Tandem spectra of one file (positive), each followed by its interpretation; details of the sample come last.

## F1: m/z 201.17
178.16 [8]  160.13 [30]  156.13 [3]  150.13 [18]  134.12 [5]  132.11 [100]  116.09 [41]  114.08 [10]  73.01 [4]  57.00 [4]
Best ion formula, uncertain: C9H21N4O+. This spectrum alone may not be enough to confirm it. Retention 0.2 min.

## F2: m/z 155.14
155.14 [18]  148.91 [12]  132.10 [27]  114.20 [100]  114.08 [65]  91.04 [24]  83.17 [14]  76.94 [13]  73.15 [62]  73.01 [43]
Best ion formula, uncertain: C10H19O+. This spectrum alone may not be enough to confirm it. Retention 8.5 min.

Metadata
Mass spectrometer: Orbitrap ID-X
Preparation in this study: Solid-phase extraction (PPL) of marine DOM and algal extracts; LC-MS/MS on Orbitrap ID-X, positive mode, data-dependent MS2.
This injection: method: Orbitrap ID-X, positive mode, MS2; run type: pooled QC
Data set: DOM Interlab-LCMS 2021 - lab13
Tags: DOM, Interlab study
Repository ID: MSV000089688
